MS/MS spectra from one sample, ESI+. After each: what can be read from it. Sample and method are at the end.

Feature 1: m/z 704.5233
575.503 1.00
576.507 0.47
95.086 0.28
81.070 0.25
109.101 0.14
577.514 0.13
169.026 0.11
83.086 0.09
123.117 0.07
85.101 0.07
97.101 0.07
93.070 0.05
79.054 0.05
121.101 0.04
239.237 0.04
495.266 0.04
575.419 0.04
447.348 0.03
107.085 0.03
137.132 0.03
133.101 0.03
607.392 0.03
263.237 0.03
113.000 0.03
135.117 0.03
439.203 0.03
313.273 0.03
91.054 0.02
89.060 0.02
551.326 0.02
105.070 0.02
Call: Main product ions: 575.503 C37H67O4+, 95.086 C7H11+, 81.070 C6H9+. Tentatively CCCCC=CCC=CCCCCCCCC(=O)OC(COC(=O)CCCCCCCCCCCCCCCC)COP(=O)(O)OC or a related isomer (C38H71O8P, [M+NH4]+). Class: Glycerophospholipids. Eluted at 6.1 min.
Candidates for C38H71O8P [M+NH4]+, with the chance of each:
- CCCCCC=CCC=CCCCCCCCC(=O)OC(COC(=O)CCCCCCCCCCCCCCC)COP(=O)(O)OC: 30%
- CCCCC=CCC=CCCCCCCCC(=O)OC(COC(=O)CCCCCCCCCCCCCCCC)COP(=O)(O)OC: 4%
- not listed: 66%

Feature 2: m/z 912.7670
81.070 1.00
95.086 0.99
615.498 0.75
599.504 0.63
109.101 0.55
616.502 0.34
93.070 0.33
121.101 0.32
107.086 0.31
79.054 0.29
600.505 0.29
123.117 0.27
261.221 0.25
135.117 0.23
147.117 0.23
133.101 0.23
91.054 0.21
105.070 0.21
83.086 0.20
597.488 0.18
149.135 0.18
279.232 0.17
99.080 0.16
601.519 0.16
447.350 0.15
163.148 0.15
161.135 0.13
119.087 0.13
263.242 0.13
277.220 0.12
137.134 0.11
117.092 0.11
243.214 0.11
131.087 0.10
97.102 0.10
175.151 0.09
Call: Main product ions: 95.086 C7H11+, 81.070 C6H9+. Ion formula probably C57H102NO7+. Eluted at 6.2 min.

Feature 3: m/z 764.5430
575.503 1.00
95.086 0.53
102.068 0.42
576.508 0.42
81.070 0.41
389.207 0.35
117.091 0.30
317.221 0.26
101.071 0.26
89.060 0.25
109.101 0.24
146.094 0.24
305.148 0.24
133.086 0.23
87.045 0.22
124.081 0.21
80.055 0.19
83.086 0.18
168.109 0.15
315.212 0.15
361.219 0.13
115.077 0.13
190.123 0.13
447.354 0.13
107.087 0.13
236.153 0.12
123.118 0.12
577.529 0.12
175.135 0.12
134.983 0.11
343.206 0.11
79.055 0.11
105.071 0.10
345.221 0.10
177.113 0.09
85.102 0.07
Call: Fragments: 575.503 C37H67O4+, 389.207 C19H34O6P+, 117.091 C6H13O2+, 109.101 C8H13+, 95.086 C7H11+, 81.070 C6H9+. Ion formula probably C40H79NO10P+. Class: Glycerophospholipids. Eluted at 6.2 min.

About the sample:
Organism: Zea mays with Bacillus subtilis
Acquired on: Q-Exactive
Preparation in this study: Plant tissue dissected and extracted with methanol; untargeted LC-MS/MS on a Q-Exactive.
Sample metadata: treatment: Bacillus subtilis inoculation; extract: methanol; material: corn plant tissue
Title: Corn-Bacillus Interaction V
Repository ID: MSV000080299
